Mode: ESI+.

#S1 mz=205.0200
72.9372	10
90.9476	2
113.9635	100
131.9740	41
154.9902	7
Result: Reads as inorganic or metal-containing ion. (p = 0.80). Retention 129 s.

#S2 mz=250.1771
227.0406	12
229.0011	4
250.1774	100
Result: Composition C13H25NNaO2+; not identified further. Another ion of the same compound would help confirm this. Retention 138 s.

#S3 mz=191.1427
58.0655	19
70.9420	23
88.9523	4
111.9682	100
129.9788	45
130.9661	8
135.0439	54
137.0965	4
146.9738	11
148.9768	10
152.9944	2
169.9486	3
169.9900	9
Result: Composition C13H19O+; not identified further. A better scan would help confirm this. Some main peaks are unassigned, so the spectrum may be mixed. Retention 620 s.

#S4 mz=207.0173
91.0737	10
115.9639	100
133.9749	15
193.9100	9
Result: Reads as inorganic or metal-containing ion. (p = 0.65). Retention 767 s.

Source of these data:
MS platform: Q Exactive
This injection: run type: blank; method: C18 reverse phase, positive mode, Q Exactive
Dataset: ONR Primary - Stool
Tags: sleep, GNPS, ONR, Stool, Metabolomics
